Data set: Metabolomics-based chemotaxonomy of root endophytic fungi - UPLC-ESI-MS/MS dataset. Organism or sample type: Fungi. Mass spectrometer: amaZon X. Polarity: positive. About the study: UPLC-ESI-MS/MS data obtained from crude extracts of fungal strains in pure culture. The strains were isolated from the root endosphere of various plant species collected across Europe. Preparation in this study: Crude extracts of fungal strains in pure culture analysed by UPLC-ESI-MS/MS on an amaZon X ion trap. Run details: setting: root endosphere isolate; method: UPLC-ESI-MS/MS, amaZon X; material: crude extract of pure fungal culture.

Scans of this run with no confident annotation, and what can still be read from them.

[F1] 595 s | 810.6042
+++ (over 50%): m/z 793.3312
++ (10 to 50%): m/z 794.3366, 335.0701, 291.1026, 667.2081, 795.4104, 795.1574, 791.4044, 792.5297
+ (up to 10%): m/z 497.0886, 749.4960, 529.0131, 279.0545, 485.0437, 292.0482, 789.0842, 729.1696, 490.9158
Ion formula probably C46H85NO8P+. Much of the strong signal is not assigned to this ion.

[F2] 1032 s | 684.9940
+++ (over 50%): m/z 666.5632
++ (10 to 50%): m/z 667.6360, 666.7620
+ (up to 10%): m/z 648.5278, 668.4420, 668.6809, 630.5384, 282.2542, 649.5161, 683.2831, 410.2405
Reads as inorganic or metal-containing ion. Estimated probability 0.65.

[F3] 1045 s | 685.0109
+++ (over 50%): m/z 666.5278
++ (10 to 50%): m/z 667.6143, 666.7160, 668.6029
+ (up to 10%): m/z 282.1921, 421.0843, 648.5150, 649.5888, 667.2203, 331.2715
Reads as inorganic or metal-containing ion. Estimated probability 0.65.
